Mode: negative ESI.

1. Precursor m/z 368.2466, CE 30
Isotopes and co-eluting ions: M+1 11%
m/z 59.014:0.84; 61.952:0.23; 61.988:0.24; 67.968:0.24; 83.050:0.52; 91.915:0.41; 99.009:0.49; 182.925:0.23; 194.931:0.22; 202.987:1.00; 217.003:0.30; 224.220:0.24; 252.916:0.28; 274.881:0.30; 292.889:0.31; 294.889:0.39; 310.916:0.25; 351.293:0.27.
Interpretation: Fragments with one fitting formula: 99.009 C4H3O3-, 83.050 C5H7O-, 59.014 C2H3O2-. Retention time: 326 s.

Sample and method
Organism: Homo sapiens
Mass spectrometer: Thermo Q Exactive Orbitrap
Preparation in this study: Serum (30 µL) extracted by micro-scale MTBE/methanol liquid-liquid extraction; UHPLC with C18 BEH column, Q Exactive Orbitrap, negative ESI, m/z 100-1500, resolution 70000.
Run details: clinical group: treatment-resistant depression; material: blood serum; treatment: ayahuasca; sample source: Blood serum; chromatography: Reversed phase; ACQUITY UPLC BEH C18 (50 x 2.1 mm, 1.7 µm)
Dataset: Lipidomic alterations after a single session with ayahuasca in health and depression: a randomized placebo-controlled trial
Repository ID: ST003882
